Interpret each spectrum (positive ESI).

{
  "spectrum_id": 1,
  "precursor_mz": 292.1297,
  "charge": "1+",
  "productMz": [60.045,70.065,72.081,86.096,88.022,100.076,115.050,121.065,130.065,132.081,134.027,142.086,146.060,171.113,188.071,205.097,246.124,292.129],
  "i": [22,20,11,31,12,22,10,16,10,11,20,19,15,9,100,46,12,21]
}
[M+H]+ of C14H17N3O4; probably NC(CO)C(=O)NC(Cc1c[nH]c2ccccc12)C(=O)O or a near isomer. (p = 0.70). Retention 1.7 min.
Peak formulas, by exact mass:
292.129 = C14H18N3O4+ precursor
246.124 = C13H16N3O2+ (CH2O2 lost)
205.097 = C11H13N2O2+ (C3H5NO2 lost)
188.071 = C11H10NO2+ (C3H8N2O2 lost)
171.113 = C8H15N2O2+ (C6H3NO2 lost)
146.060 = C9H8NO+ (C5H10N2O3 lost)
142.086 = C7H12NO2+ (C7H6N2O2 lost)
132.081 = C9H10N+ (C5H8N2O4 lost)
130.065 = C9H8N+ (C5H10N2O4 lost)
121.065 = C8H9O+ (C6H9N3O3 lost)
115.050 = C4H7N2O2+ (C10H11NO2 lost)
100.076 = C5H10NO+ (C9H8N2O3 lost)
86.096 = C5H12N+
72.081 = C4H10N+
70.065 = C4H8N+
60.045 = C2H6NO+
Structure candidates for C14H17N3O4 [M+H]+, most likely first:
NC(CO)C(=O)NC(Cc1c[nH]c2ccccc12)C(=O)O, p=0.70
none of these, p=0.30

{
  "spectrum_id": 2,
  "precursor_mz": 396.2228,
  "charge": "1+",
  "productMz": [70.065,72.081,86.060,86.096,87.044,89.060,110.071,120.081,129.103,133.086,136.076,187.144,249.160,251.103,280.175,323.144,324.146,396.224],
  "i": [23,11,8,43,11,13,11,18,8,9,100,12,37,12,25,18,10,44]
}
Ion formula probably C17H34NO9+. This ion alone may not settle the call. (p = 0.54). Retention 1.7 min.
Peak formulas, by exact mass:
396.224 = C17H34NO9+ precursor
280.175 = C12H26NO6+ (C5H8O3 lost)
136.076 = C8H10NO+
120.081 = C8H10N+
89.060 = C4H9O2+
87.044 = C4H7O2+
86.096 = C5H12N+
86.060 = C4H8NO+
72.081 = C4H10N+
70.065 = C4H8N+

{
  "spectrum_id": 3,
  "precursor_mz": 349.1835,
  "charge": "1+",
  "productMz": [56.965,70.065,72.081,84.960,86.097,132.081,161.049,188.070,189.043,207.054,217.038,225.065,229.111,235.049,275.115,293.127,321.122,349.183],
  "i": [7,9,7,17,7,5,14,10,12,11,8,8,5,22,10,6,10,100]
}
Reads as calcium adduct ion (CaC14H33N2O3S+). (p = 0.53). Retention 1.7 min.

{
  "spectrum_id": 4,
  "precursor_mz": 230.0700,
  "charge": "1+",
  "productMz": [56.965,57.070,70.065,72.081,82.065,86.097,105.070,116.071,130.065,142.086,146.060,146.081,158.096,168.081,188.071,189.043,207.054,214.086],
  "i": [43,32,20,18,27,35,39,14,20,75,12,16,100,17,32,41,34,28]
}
Fragments with one fitting formula: 142.086 C7H12NO2+, 116.071 C5H10NO2+, 86.097 C5H12N+, 82.065 C5H8N+, 72.081 C4H10N+, 70.065 C4H8N+, 57.070 C4H9+. Retention 1.7 min.

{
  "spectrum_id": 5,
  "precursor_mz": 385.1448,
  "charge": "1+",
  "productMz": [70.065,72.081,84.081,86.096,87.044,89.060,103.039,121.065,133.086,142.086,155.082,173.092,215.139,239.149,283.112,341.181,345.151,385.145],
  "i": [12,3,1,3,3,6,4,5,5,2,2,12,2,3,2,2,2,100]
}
Candidate ion formulas, none certain: C13H25N2O11+, score 0.75. Under C13H25N2O11+: fragment formulas: 239.149 C10H23O6+, 215.139 C10H19N2O3+, 173.092 C7H13N2O3+, 155.082 C7H11N2O2+, 142.086 C7H12NO2+, 121.065 C8H9O+, 103.039 C4H7O3+, 89.060 C4H9O2+, 87.044 C4H7O2+, 86.096 C5H12N+, 84.081 C5H10N+, 72.081 C4H10N+, 70.065 C4H8N+. Retention 1.7 min.

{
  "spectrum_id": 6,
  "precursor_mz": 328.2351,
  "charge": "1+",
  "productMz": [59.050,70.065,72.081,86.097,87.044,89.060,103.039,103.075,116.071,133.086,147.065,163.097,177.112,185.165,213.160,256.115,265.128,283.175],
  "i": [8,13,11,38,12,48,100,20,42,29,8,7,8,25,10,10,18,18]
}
Fragments with one fitting formula: 116.071 C5H10NO2+, 103.075 C5H11O2+, 103.039 C4H7O3+, 89.060 C4H9O2+, 87.044 C4H7O2+, 86.097 C5H12N+, 72.081 C4H10N+, 70.065 C4H8N+, 59.050 C3H7O+. Retention 1.7 min.

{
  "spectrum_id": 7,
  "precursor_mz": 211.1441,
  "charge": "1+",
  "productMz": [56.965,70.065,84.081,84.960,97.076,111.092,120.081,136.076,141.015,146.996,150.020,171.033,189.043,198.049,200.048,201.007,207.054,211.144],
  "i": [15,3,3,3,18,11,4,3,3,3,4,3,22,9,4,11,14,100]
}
Composition C11H19N2O2+; not identified further. Retention 1.7 min.

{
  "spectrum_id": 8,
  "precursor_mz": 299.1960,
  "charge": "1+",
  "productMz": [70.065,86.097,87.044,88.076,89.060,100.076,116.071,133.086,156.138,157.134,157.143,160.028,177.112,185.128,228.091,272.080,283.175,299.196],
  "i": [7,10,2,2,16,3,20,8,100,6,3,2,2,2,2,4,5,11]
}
Ion formula probably C15H27N2O4+. (p = 0.64). Retention 1.7 min.
Peak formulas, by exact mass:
299.196 = C15H27N2O4+ precursor
157.134 = C8H17N2O+ (C7H10O3 lost)
156.138 = C9H18NO+ (C6H9NO3 lost)
116.071 = C5H10NO2+ (C10H17NO2 lost)
86.097 = C5H12N+
70.065 = C4H8N+

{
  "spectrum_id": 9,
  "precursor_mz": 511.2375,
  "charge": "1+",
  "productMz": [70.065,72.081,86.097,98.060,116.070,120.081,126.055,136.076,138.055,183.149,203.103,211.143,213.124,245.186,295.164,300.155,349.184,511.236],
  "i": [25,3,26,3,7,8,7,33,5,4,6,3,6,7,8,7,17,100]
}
Neutral losses: C6H10O5 to 349.184. Fragments with one fitting formula: 136.076 C8H10NO+, 126.055 C6H8NO2+, 120.081 C8H10N+, 116.070 C5H10NO2+, 98.060 C5H8NO+, 86.097 C5H12N+, 72.081 C4H10N+, 70.065 C4H8N+. Retention 1.8 min.

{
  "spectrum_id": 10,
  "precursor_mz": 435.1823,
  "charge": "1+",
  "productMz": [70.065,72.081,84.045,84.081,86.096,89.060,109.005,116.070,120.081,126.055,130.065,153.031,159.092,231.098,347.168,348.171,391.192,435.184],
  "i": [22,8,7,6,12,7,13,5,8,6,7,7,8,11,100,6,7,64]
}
Fragments with one fitting formula: 159.092 C10H11N2+, 130.065 C9H8N+, 120.081 C8H10N+, 116.070 C5H10NO2+, 89.060 C4H9O2+, 86.096 C5H12N+, 84.081 C5H10N+, 84.045 C4H6NO+, 72.081 C4H10N+, 70.065 C4H8N+. Retention 1.8 min.

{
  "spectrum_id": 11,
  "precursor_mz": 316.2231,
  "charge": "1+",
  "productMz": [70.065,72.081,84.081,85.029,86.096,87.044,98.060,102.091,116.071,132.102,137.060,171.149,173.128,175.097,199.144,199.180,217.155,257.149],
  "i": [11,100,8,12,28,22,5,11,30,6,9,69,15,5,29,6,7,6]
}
Tentatively CC(C)C(N)C(=O)NC(C(=O)NC(C(=O)O)C(C)C)C(C)C or a related isomer (C15H29N3O4, [M+H]+). Class: Polypeptides. (p = 0.68). Retention 1.8 min.
Peak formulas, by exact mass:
257.149 = C12H21N2O4+ (C3H9N lost)
217.155 = C10H21N2O3+ (C5H9NO lost)
199.180 = C11H23N2O+ (C4H7NO3 lost)
199.144 = C10H19N2O2+ (C5H11NO2 lost)
175.097 = C8H15O4+ (C7H15N3 lost)
173.128 = C8H17N2O2+ (C7H13NO2 lost)
171.149 = C9H19N2O+ (C6H11NO3 lost)
137.060 = C8H9O2+ (C7H21N3O2 lost)
132.102 = C6H14NO2+ (C9H16N2O2 lost)
116.071 = C5H10NO2+
102.091 = C5H12NO+
98.060 = C5H8NO+
87.044 = C4H7O2+
86.096 = C5H12N+
85.029 = C4H5O2+
84.081 = C5H10N+
72.081 = C4H10N+
70.065 = C4H8N+
Structure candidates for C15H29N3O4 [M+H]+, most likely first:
CC(C)C(N)C(=O)NC(C(=O)NC(C(=O)O)C(C)C)C(C)C, p=0.68
none of these, p=0.32

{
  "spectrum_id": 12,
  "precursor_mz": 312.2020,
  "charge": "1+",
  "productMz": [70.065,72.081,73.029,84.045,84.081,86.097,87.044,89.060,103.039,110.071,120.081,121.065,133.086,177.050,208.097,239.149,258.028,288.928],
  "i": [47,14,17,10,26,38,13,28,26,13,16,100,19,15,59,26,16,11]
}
Ion formula probably C13H30NO7+. A better scan would help confirm this. (p = 0.86). Retention 1.8 min.
Peak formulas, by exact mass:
239.149 = C10H23O6+ (C3H7NO lost)
121.065 = C8H9O+ (C5H21NO6 lost)
103.039 = C4H7O3+
89.060 = C4H9O2+
87.044 = C4H7O2+
73.029 = C3H5O2+

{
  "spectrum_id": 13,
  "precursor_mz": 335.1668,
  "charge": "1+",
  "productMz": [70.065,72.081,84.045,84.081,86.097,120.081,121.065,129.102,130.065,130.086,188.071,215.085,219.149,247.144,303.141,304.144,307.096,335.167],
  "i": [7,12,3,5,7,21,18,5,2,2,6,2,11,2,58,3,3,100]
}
Neutral losses: CH4O to 303.141. Fragments with one fitting formula: 129.102 C6H13N2O+, 121.065 C8H9O+, 120.081 C8H10N+, 86.097 C5H12N+, 84.081 C5H10N+, 84.045 C4H6NO+, 72.081 C4H10N+, 70.065 C4H8N+. Candidate ion formulas, none certain: C11H23N6O6+, score 0.11. Retention 1.8 min.

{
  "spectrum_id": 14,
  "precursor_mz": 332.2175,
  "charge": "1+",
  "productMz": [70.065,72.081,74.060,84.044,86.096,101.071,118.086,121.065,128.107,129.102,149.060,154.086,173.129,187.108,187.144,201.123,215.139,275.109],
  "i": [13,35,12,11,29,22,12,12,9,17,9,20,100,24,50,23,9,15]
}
Likely formula C15H29N3O5 ([M+H]+, ion C15H30N3O5+). (p = 0.94). Retention 1.8 min.
Peak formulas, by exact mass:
215.139 = C10H19N2O3+ (C5H11NO2 lost)
201.123 = C9H17N2O3+ (C6H13NO2 lost)
187.144 = C9H19N2O2+ (C6H11NO3 lost)
187.108 = C8H15N2O3+ (C7H15NO2 lost)
173.129 = C8H17N2O2+ (C7H13NO3 lost)
154.086 = C8H12NO2+ (C7H18N2O3 lost)
149.060 = C9H9O2+ (C6H21N3O3 lost)
129.102 = C6H13N2O+
128.107 = C7H14NO+
121.065 = C8H9O+
118.086 = C5H12NO2+
101.071 = C4H9N2O+
86.096 = C5H12N+
84.044 = C4H6NO+
74.060 = C3H8NO+
72.081 = C4H10N+
70.065 = C4H8N+
Structure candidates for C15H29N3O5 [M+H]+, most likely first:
Thr-Val-Ile, CCC(C)C(NC(=O)C(NC(=O)C(N)C(C)O)C(C)C)C(=O)O, p=0.30
Thr-Val-Leu, CC(C)CC(NC(=O)C(NC(=O)C(N)C(C)O)C(C)C)C(=O)O, p=0.11
none of these, p=0.59

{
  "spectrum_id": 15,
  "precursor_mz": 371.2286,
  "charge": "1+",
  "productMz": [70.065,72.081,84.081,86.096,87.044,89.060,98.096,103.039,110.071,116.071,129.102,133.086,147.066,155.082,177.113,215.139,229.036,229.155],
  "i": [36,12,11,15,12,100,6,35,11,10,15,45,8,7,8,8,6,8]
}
Fragments with one fitting formula: 155.082 C7H11N2O2+, 116.071 C5H10NO2+, 110.071 C5H8N3+, 103.039 C4H7O3+, 98.096 C6H12N+, 89.060 C4H9O2+, 87.044 C4H7O2+, 86.096 C5H12N+, 84.081 C5H10N+, 72.081 C4H10N+, 70.065 C4H8N+. Candidate ion formulas, none certain: C17H31N4O5+, score 0.50. Retention 1.8 min.

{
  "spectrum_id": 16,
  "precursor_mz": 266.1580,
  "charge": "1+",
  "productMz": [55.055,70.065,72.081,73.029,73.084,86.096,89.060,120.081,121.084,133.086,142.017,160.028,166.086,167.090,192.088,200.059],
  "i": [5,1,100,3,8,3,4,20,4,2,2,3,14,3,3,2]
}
[M+H]+ of C14H20N2O3; probably Phenylalanylvaline, CC(C)C(NC(=O)C(N)Cc1ccccc1)C(=O)O or a near isomer. What was isolated is the M+1 isotope of that ion. (p = 0.74). Retention 1.8 min.

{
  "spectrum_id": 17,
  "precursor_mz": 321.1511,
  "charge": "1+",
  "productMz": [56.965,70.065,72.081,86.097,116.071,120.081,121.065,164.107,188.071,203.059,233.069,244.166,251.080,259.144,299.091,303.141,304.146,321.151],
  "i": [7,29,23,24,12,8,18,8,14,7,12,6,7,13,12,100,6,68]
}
Neutral losses: H2O to 303.141. Fragments with one fitting formula: 121.065 C8H9O+, 120.081 C8H10N+, 116.071 C5H10NO2+, 86.097 C5H12N+, 72.081 C4H10N+, 70.065 C4H8N+. Retention 1.8 min.

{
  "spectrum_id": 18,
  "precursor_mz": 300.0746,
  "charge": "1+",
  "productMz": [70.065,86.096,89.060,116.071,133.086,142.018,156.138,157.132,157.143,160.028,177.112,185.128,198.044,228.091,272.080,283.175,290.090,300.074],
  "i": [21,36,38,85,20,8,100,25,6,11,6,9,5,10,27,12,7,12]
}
Neutral losses: CO to 272.080. Fragments with one fitting formula: 116.071 C5H10NO2+, 89.060 C4H9O2+, 86.096 C5H12N+, 70.065 C4H8N+. Candidate ion formulas, none certain: C9H18NO8S+, score 0.37. Retention 1.8 min.

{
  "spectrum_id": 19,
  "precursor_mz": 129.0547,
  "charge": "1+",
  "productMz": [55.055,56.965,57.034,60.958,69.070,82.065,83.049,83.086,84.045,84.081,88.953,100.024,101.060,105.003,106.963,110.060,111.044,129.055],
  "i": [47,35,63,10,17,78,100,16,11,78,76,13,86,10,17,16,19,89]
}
Neutral losses: H2O to 111.044, CO to 101.060, CH2O2 to 83.049, C2H2O3 to 55.055. Fragments with one fitting formula: 111.044 C6H7O2+, 101.060 C5H9O2+, 84.045 C4H6NO+, 83.049 C5H7O+, 69.070 C5H9+, 57.034 C3H5O+, 55.055 C4H7+. Retention 1.8 min.

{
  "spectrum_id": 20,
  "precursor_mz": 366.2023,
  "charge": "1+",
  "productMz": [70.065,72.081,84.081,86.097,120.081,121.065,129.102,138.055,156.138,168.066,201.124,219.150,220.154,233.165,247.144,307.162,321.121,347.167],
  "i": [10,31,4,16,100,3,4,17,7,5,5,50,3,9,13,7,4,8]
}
Tentatively Thr-Phe-Val, CC(C)C(NC(=O)C(Cc1ccccc1)NC(=O)C(N)C(C)O)C(=O)O or a related isomer (C18H27N3O5, [M+H]+). (p = 0.51). Retention 1.8 min.
Peak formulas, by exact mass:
247.144 = C14H19N2O2+ (C4H9NO3 lost)
233.165 = C14H21N2O+ (C4H7NO4 lost)
219.150 = C13H19N2O+ (C5H9NO4 lost)
201.124 = C9H17N2O3+ (C9H11NO2 lost)
168.066 = C8H10NO3+ (C10H18N2O2 lost)
156.138 = C9H18NO+
138.055 = C7H8NO2+
120.081 = C8H10N+
86.097 = C5H12N+
72.081 = C4H10N+
70.065 = C4H8N+

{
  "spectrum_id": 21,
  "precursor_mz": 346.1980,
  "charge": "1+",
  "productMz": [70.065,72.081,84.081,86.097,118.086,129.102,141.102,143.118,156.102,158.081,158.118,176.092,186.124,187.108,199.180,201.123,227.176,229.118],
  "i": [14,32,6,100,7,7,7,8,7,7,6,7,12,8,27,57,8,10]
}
Tentatively Asp-Leu-Val, CC(C)CC(NC(=O)C(N)CC(=O)O)C(=O)NC(C(=O)O)C(C)C or a related isomer (C15H27N3O6, [M+H]+). (p = 0.52). Retention 1.8 min.
Peak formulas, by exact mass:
229.118 = C10H17N2O4+ (C5H11NO2 lost)
227.176 = C12H23N2O2+ (C3H5NO4 lost)
201.123 = C9H17N2O3+ (C6H11NO3 lost)
199.180 = C11H23N2O+ (C4H5NO5 lost)
187.108 = C8H15N2O3+ (C7H13NO3 lost)
186.124 = C8H16N3O2+ (C7H12O4 lost)
176.092 = C7H14NO4+ (C8H14N2O2 lost)
158.118 = C8H16NO2+ (C7H12N2O4 lost)
158.081 = C7H12NO3+ (C8H16N2O3 lost)
156.102 = C8H14NO2+ (C7H14N2O4 lost)
143.118 = C7H15N2O+
141.102 = C7H13N2O+
129.102 = C6H13N2O+
118.086 = C5H12NO2+
86.097 = C5H12N+
84.081 = C5H10N+
72.081 = C4H10N+
70.065 = C4H8N+
Structure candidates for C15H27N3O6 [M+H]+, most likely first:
Asp-Leu-Val, CC(C)CC(NC(=O)C(N)CC(=O)O)C(=O)NC(C(=O)O)C(C)C, p=0.08
Asp-Ile-Val, CCC(C)C(NC(=O)C(N)CC(=O)O)C(=O)NC(C(=O)O)C(C)C, p=0.07
none of these, p=0.85

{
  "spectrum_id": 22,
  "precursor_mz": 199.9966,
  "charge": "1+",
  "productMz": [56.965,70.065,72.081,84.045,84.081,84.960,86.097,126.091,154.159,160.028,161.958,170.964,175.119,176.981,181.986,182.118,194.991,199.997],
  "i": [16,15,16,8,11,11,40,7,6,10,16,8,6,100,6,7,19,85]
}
Reads as inorganic or metal-containing ion. (p = 0.80). Retention 1.9 min.

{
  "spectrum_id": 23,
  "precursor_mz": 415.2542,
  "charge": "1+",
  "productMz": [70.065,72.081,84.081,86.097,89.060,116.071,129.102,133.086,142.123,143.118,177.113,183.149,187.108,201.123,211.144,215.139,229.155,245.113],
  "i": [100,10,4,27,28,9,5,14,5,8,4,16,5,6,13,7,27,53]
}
Likely formula C19H34N4O6 ([M+H]+, ion C19H35N4O6+). (p = 0.74). Retention 1.9 min.
Peak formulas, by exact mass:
245.113 = C10H17N2O5+ (C9H18N2O lost)
229.155 = C11H21N2O3+ (C8H14N2O3 lost)
215.139 = C10H19N2O3+
211.144 = C11H19N2O2+
201.123 = C9H17N2O3+
187.108 = C8H15N2O3+
183.149 = C10H19N2O+
143.118 = C7H15N2O+
142.123 = C8H16NO+
129.102 = C6H13N2O+
116.071 = C5H10NO2+
89.060 = C4H9O2+
86.097 = C5H12N+
72.081 = C4H10N+
70.065 = C4H8N+

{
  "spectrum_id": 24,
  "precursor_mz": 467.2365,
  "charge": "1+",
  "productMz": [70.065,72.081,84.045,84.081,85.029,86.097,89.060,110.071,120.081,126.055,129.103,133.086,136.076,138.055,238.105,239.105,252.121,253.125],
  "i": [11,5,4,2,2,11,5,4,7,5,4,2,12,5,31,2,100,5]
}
Fragments with one fitting formula: 136.076 C8H10NO+, 120.081 C8H10N+, 86.097 C5H12N+, 72.081 C4H10N+, 70.065 C4H8N+. Retention 1.9 min.

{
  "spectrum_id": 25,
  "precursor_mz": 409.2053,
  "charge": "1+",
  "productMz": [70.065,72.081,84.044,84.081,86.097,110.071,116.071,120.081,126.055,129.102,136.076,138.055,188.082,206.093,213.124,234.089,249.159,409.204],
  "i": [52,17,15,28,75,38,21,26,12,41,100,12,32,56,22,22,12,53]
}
Fragments with one fitting formula: 136.076 C8H10NO+, 129.102 C6H13N2O+, 126.055 C6H8NO2+, 120.081 C8H10N+, 116.071 C5H10NO2+, 110.071 C5H8N3+, 86.097 C5H12N+, 84.081 C5H10N+, 84.044 C4H6NO+, 72.081 C4H10N+, 70.065 C4H8N+. Retention 1.9 min.

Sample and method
Source: Homo sapiens
Acquired on: Q Exactive
Study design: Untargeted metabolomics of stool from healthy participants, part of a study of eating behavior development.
Material: stool
Extract: ethanol-water (9:1)
Clinical group: healthy
Method: C18 RP-UHPLC, Q Exactive, positive mode
Data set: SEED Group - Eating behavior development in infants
